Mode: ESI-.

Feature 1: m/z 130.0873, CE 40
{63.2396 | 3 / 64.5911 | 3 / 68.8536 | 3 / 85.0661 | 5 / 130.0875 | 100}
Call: Composition C6H12NO2-; not identified further. This scan alone may not settle the call. Eluted at 19.0 min.

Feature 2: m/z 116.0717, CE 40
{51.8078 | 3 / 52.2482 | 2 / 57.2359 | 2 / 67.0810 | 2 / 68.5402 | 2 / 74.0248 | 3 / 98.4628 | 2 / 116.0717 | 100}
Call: Composition C5H10NO2-; not identified further. This scan alone may not settle the call. Eluted at 19.0 min.

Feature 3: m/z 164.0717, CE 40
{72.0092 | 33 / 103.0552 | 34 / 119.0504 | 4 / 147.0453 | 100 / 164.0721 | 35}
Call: [M-H]- of C9H11NO2, probably Phenylalanine, NC(Cc1ccccc1)C(=O)O. Class: Carboxylic acids and derivatives. Eluted at 19.0 min.
Ranked candidates for C9H11NO2 [M-H]-: 0.74 Phenylalanine, NC(Cc1ccccc1)C(=O)O; 0.26 something else
Assigned peaks: 72.0092 C2H2NO2- loss of C7H8; 103.0552 C8H7- loss of CH3NO2; 119.0504 C8H7O- loss of CH3NO; 147.0453 C9H7O2- loss of NH3; 164.0721 C9H10NO2- (precursor)

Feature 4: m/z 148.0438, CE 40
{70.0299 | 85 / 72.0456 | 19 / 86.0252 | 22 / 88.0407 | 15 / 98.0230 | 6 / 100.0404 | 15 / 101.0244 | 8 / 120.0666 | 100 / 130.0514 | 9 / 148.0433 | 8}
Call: Composition C5H10NO2S-; not identified further. Class: Carboxylic acids and derivatives. Eluted at 19.1 min.
Assigned peaks: 70.0299 C3H4NO- loss of C2H6OS; 72.0456 C3H6NO- loss of C2H4OS; 86.0252 C3H4NO2- loss of C2H6S; 88.0407 C3H6NO2- loss of C2H4S; 100.0404 C4H6NO2- loss of CH4S; 148.0433 C5H10NO2S- (precursor)

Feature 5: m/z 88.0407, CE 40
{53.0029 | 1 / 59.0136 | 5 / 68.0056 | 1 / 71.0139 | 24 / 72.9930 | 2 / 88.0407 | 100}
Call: Precursor loses NH3 to 71.0139. By mass alone: 71.0139 C3H3O2-, 59.0136 C2H3O2-. No formula scored well. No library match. Eluted at 19.1 min.

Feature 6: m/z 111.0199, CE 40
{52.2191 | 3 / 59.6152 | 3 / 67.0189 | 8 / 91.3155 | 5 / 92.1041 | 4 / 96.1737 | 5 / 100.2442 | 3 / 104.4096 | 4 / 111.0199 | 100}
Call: Composition C4H3N2O2-; not identified further. This scan alone may not settle the call. Eluted at 19.1 min.

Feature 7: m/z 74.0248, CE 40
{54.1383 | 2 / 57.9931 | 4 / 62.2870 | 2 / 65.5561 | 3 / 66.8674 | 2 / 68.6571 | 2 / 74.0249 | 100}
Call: Composition C2H4NO2-; not identified further. This scan alone may not settle the call. Eluted at 19.1 min.

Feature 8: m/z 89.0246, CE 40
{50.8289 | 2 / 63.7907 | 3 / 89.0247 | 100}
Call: Composition C3H5O3-; not identified further. May be an in-source fragment. Eluted at 19.2 min.

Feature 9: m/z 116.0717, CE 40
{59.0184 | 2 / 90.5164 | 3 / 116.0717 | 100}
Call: Composition C5H10NO2-; not identified further. This scan alone may not settle the call. Eluted at 19.2 min.

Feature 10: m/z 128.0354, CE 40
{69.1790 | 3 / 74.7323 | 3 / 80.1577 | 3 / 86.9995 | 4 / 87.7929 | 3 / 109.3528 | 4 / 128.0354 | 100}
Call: Best ion formula, uncertain: C5H6NO3-. This scan alone may not settle the call. Eluted at 19.2 min.

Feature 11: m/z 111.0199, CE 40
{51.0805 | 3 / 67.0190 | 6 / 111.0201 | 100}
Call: Composition C4H3N2O2-; not identified further. This scan alone may not settle the call. Eluted at 19.3 min.

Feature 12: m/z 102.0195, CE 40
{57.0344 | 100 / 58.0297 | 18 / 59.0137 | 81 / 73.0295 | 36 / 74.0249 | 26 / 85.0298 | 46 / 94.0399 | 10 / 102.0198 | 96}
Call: Composition C3H4NO3-; not identified further. Eluted at 19.3 min.

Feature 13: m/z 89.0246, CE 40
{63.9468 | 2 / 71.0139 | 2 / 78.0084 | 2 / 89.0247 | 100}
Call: Best ion formula, uncertain: C3H5O3-. Eluted at 19.4 min.

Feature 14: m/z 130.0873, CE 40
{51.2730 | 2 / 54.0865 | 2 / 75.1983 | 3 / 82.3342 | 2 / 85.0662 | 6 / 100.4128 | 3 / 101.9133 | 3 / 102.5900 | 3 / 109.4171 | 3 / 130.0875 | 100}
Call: Composition C6H12NO2-; not identified further. This scan alone may not settle the call. Eluted at 19.4 min.

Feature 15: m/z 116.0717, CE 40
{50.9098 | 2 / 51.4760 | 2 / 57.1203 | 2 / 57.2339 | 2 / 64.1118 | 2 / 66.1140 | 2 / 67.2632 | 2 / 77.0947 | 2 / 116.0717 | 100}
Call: Composition C5H10NO2-; not identified further. This scan alone may not settle the call. Eluted at 19.4 min.

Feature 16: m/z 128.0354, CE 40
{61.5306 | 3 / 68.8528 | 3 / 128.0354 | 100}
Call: Composition C5H6NO3-; not identified further. This scan alone may not settle the call. Eluted at 19.4 min.

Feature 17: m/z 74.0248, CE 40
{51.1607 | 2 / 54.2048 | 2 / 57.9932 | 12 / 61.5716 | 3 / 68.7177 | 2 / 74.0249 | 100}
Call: Tentatively Acetohydroxamic acid, CC(=O)NO (C2H5NO2, [M-H]-). This scan alone may not settle the call. Eluted at 19.4 min.
Ranked candidates for C2H5NO2 [M-H]-: 0.69 Acetohydroxamic acid, CC(=O)NO; 0.31 something else
Assigned peaks: 57.9932 CNO2- loss of CH4; 74.0249 C2H4NO2- (precursor)

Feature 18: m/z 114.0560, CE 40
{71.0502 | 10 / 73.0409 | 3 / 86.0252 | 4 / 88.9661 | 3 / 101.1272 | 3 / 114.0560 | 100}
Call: Likely formula C5H9NO2 ([M-H]-, ion C5H8NO2-). Eluted at 19.5 min.
Assigned peaks: 71.0502 C4H7O- loss of HNCO; 86.0252 C3H4NO2- loss of C2H4; 114.0560 C5H8NO2- (precursor)

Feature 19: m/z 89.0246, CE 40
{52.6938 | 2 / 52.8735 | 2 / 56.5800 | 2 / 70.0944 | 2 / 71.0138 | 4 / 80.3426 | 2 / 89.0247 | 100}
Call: Composition C3H5O3-; not identified further. May be an in-source fragment. Eluted at 19.6 min.

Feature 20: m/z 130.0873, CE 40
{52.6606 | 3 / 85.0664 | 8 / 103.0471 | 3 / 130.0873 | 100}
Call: Composition C6H12NO2-; not identified further. This scan alone may not settle the call. Eluted at 19.6 min.
Assigned peaks: 85.0664 C5H9O- loss of CH3NO; 130.0873 C6H12NO2- (precursor)

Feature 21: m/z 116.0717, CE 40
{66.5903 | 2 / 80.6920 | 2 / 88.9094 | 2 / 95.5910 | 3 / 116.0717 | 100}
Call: Composition C5H10NO2-; not identified further. This scan alone may not settle the call. Eluted at 19.6 min.

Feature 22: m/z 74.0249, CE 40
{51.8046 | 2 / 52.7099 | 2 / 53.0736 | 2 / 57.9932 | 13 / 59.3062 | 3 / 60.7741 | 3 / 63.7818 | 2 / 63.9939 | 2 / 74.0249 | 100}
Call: Likely formula C2H5NO2 ([M-H]-, ion C2H4NO2-). Eluted at 19.6 min.

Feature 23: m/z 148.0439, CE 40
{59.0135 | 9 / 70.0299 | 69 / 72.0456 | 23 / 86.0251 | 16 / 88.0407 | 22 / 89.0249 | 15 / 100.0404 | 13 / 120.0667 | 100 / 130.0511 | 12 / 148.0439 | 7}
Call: Composition C5H10NO2S-; not identified further. Eluted at 19.7 min.
Assigned peaks: 59.0135 C2H3O2- loss of C3H7NS; 70.0299 C3H4NO- loss of C2H6OS; 72.0456 C3H6NO- loss of C2H4OS; 86.0251 C3H4NO2- loss of C2H6S; 88.0407 C3H6NO2- loss of C2H4S; 100.0404 C4H6NO2- loss of CH4S; 148.0439 C5H10NO2S- (precursor)

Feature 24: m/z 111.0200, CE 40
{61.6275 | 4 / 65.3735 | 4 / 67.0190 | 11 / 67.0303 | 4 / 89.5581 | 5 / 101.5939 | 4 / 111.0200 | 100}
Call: Composition C4H3N2O2-; not identified further. Eluted at 19.7 min.

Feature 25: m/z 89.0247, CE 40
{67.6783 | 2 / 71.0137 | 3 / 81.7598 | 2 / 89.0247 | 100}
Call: Best ion formula, uncertain: C3H5O3-. This scan alone may not settle the call. Eluted at 19.8 min.

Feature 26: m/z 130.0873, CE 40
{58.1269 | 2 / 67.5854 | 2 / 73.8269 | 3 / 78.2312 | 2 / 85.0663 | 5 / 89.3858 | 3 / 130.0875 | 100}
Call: Composition C6H12NO2-; not identified further. This scan alone may not settle the call. Eluted at 19.8 min.

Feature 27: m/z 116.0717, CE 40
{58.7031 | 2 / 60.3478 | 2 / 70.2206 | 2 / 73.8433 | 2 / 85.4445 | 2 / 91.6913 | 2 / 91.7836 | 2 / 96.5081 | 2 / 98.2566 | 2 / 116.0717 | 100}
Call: Composition C5H10NO2-; not identified further. This scan alone may not settle the call. Eluted at 19.8 min.

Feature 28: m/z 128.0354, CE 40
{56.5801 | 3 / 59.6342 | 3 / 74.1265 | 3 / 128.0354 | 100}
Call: Composition C5H6NO3-; not identified further. This scan alone may not settle the call. Eluted at 19.8 min.

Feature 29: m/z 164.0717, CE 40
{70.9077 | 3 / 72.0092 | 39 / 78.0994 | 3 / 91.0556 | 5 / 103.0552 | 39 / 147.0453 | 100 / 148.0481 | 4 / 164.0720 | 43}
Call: [M-H]- of C9H11NO2, probably Phenylalanine, NC(Cc1ccccc1)C(=O)O. Class: Carboxylic acids and derivatives. Eluted at 19.8 min.
Ranked candidates for C9H11NO2 [M-H]-: 0.74 Phenylalanine, NC(Cc1ccccc1)C(=O)O; 0.26 something else
Assigned peaks: 72.0092 C2H2NO2- loss of C7H8; 91.0556 C7H7- (*Cc1ccccc1); 103.0552 C8H7- loss of CH3NO2; 147.0453 C9H7O2- loss of NH3; 164.0720 C9H10NO2- (precursor)

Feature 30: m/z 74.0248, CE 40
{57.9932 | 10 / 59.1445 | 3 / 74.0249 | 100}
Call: Tentatively Acetohydroxamic acid, CC(=O)NO (C2H5NO2, [M-H]-). Class: Carboxylic acids and derivatives. This scan alone may not settle the call. Eluted at 19.8 min.
Ranked candidates for C2H5NO2 [M-H]-: 0.69 Acetohydroxamic acid, CC(=O)NO; 0.03 Glycine, NCC(=O)O; 0.28 something else
Assigned peaks: 57.9932 CNO2- loss of CH4; 74.0249 C2H4NO2- (precursor)

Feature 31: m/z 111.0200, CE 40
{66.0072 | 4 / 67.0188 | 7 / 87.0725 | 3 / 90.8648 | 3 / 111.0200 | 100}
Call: Composition C4H3N2O2-; not identified further. Eluted at 19.9 min.

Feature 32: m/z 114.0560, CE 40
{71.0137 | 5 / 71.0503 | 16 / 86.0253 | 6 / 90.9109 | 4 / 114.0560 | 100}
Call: Likely formula C5H9NO2 ([M-H]-, ion C5H8NO2-). Eluted at 19.9 min.
Assigned peaks: 71.0137 C3H3O2- loss of C2H5N; 71.0503 C4H7O- loss of HNCO; 86.0253 C3H4NO2- loss of C2H4; 114.0560 C5H8NO2- (precursor)

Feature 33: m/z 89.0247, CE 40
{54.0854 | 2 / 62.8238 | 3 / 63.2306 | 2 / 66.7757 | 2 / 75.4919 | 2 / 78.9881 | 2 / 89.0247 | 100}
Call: Best ion formula, uncertain: C3H5O3-. This scan alone may not settle the call. Eluted at 20.0 min.

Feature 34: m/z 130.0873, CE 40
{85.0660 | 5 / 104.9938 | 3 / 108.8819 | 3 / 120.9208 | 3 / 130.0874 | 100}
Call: Composition C6H12NO2-; not identified further. Eluted at 20.0 min.

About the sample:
Species: Mus musculus
Acquired on: Thermo Q Exactive Orbitrap
Extract: 80% methanol
Material: T cells
Sample: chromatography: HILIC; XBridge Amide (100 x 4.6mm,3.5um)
